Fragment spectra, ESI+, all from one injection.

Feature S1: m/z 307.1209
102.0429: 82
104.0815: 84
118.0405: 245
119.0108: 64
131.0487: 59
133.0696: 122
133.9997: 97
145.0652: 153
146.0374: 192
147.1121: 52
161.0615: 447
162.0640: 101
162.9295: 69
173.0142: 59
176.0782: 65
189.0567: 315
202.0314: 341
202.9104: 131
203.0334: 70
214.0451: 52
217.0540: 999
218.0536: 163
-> Losses from the precursor: C6H10O4 to 161.0615. Low-mass fragments fit 118.0405 C6H4N3+. No formula scored well. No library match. It comes off at 20.2 min.

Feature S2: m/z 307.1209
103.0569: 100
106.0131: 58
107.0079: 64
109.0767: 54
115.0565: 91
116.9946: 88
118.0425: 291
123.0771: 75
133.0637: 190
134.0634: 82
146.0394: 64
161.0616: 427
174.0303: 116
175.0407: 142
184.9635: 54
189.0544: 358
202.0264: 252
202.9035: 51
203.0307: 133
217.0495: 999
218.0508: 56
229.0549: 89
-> Losses from the precursor: C6H10O4 to 161.0616. Low-mass fragments fit 109.0767 C6H9N2+. No formula scored well. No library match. It comes off at 20.3 min.

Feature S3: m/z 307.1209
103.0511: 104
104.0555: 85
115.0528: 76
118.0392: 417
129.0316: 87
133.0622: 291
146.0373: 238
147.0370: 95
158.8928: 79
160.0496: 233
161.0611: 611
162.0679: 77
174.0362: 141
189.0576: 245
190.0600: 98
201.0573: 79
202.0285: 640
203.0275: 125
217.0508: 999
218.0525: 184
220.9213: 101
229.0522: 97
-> Losses from the precursor: C6H10O4 to 161.0611. No formula scored well. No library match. It comes off at 20.4 min.

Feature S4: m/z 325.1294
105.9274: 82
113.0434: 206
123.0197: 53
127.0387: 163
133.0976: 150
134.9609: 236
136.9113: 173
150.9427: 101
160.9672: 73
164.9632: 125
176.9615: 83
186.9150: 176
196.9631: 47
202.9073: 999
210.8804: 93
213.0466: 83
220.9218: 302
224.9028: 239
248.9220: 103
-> Low-mass fragments fit 133.0976 C5H13N2O2+, 123.0197 C5H3N2O2+. No formula scored well. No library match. It comes off at 20.4 min.

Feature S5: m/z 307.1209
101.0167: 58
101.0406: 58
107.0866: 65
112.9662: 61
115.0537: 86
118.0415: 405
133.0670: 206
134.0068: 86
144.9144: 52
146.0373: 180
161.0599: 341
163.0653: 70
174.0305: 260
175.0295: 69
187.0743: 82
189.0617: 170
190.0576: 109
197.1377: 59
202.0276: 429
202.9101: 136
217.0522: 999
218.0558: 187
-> Tentative formulas, best first: C17H15N4O2+ 0.10. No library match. It comes off at 20.5 min.

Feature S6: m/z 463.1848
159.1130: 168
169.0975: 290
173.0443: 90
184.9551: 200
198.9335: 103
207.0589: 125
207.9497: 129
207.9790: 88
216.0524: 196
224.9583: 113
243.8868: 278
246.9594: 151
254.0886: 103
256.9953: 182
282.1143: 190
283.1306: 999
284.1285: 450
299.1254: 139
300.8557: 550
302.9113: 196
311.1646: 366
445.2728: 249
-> Low-mass fragments fit 169.0975 C8H13N2O2+, 159.1130 C7H15N2O2+. No formula scored well. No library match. It comes off at 20.5 min.

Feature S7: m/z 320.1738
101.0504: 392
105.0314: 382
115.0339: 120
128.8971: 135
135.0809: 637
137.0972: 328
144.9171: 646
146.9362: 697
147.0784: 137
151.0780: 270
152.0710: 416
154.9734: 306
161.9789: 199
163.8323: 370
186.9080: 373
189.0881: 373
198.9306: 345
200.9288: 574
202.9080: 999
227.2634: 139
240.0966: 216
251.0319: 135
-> Low-mass fragments fit 135.0809 C9H11O+. No formula scored well. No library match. It comes off at 20.9 min.

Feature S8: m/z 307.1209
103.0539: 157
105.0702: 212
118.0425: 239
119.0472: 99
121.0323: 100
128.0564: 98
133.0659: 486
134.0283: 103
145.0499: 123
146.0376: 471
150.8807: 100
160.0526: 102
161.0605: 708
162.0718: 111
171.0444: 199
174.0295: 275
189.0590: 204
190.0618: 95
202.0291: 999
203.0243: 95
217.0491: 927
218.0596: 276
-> Low-mass fragments fit 145.0499 C6H9O4+, 105.0702 C8H9+. No formula scored well. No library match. It comes off at 21.0 min.

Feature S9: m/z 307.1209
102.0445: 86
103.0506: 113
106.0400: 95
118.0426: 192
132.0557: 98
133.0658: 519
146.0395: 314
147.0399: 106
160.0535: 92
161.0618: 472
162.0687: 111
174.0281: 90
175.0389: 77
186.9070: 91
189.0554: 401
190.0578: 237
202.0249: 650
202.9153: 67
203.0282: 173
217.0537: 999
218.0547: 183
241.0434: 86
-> Losses from the precursor: C6H10O4 to 161.0618. Low-mass fragments fit 132.0557 C7H6N3+, 106.0400 C5H4N3+, 103.0506 C3H7N2O2+. No formula scored well. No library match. It comes off at 21.2 min.

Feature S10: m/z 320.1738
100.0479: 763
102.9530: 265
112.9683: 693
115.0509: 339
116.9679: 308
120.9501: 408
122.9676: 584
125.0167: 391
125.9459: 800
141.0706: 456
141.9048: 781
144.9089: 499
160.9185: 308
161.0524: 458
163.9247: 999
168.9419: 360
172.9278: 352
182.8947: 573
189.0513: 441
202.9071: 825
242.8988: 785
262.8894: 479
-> Low-mass fragments fit 141.0706 C11H9+, 115.0509 C4H7N2O2+. No formula scored well. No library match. It comes off at 21.5 min.

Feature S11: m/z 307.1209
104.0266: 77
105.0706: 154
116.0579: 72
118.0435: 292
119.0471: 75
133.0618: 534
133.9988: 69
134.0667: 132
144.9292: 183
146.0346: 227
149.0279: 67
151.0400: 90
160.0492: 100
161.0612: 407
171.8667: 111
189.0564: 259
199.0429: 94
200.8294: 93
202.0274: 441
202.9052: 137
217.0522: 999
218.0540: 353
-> Losses from the precursor: C6H10O4 to 161.0612. Low-mass fragments fit 105.0706 C8H9+. No formula scored well. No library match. It comes off at 21.6 min.

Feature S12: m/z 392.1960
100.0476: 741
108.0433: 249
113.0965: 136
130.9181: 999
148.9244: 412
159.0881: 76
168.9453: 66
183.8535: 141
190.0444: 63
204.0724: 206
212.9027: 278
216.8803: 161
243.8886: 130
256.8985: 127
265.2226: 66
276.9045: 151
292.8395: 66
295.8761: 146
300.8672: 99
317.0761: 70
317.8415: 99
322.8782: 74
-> Low-mass fragments fit 113.0965 C7H13O+. No formula scored well. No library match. It comes off at 21.6 min.

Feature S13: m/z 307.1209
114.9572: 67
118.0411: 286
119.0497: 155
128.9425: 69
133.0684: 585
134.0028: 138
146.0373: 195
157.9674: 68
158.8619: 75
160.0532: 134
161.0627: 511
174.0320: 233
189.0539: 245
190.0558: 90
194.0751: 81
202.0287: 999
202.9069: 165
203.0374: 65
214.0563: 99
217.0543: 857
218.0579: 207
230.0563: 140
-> Losses from the precursor: C6H10O4 to 161.0627. No formula scored well. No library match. It comes off at 21.7 min.

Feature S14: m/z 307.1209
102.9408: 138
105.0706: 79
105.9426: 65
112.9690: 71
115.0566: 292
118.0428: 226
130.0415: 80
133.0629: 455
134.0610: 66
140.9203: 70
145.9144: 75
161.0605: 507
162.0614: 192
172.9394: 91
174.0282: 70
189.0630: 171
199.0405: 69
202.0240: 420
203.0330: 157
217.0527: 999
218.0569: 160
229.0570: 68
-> Low-mass fragments fit 105.0706 C8H9+. No formula scored well. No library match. It comes off at 21.8 min.

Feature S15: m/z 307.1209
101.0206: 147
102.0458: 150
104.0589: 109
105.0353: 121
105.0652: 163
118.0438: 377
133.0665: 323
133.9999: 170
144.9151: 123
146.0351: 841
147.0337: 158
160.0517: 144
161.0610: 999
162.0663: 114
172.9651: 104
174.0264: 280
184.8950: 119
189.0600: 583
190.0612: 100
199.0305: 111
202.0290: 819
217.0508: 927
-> Losses from the precursor: C6H10O4 to 161.0610. Low-mass fragments fit 146.0351 C7H4N3O+. No formula scored well. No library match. It comes off at 21.8 min.

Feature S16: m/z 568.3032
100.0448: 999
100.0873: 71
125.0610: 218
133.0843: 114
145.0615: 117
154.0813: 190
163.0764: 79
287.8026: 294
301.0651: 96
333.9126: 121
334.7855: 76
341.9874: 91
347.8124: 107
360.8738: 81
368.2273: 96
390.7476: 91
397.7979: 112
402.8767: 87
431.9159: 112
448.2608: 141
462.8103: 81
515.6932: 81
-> Low-mass fragments fit 145.0615 C5H9N2O3+, 100.0873 C4H10N3+. No formula scored well. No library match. It comes off at 21.9 min.

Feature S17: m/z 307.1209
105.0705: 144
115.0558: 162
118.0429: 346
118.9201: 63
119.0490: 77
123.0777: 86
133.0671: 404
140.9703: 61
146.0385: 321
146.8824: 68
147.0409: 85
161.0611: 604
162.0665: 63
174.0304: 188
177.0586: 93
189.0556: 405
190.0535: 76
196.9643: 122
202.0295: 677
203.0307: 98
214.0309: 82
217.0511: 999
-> Losses from the precursor: C6H10O4 to 161.0611. Low-mass fragments fit 105.0705 C8H9+. No formula scored well. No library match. It comes off at 21.9 min.

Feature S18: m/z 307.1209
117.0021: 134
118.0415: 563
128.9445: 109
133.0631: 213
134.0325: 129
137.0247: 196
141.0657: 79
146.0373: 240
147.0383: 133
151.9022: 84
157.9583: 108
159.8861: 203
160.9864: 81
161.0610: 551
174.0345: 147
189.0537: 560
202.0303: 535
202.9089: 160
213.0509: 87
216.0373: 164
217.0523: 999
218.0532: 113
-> Losses from the precursor: C6H10O4 to 161.0610. No formula scored well. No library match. It comes off at 22.2 min.

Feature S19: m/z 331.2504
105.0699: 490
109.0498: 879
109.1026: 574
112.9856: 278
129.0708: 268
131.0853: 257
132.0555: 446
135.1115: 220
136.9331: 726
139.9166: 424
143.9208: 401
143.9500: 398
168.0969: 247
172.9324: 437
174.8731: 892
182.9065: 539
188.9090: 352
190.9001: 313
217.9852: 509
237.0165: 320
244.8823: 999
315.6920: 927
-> Low-mass fragments fit 129.0708 C10H9+, 109.0498 C3H9O4+, 105.0699 C8H9+. No formula scored well. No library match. It comes off at 22.3 min.

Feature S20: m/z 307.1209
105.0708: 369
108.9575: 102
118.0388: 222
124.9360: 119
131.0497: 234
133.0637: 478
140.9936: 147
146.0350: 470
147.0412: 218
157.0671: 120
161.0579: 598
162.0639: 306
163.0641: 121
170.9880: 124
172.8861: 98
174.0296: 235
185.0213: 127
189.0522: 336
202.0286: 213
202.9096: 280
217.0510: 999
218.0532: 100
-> Low-mass fragments fit 146.0350 C7H4N3O+. No formula scored well. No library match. It comes off at 22.6 min.

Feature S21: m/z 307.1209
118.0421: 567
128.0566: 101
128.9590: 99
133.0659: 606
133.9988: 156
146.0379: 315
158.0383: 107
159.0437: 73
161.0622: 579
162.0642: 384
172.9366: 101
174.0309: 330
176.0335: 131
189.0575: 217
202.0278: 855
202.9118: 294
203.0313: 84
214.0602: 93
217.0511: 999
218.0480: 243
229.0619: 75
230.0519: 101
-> Losses from the precursor: C6H10O4 to 161.0622. No formula scored well. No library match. It comes off at 22.7 min.

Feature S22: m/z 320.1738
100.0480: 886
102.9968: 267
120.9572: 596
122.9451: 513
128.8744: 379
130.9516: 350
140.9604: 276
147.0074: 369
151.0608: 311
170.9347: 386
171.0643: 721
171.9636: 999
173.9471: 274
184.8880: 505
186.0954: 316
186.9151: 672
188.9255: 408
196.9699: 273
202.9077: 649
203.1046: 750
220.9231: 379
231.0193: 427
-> No formula scored well. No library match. It comes off at 22.8 min.

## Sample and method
Listed for the study as a whole: Human, Rat, Mouse, Monkey
MS platform: 6530 QTOF/MS
Sample: material: liver microsomes; time: 4 h
Data set: sildenafil citrate in vitro metabolism data at human, rat, mouse, monkey, dog microsome
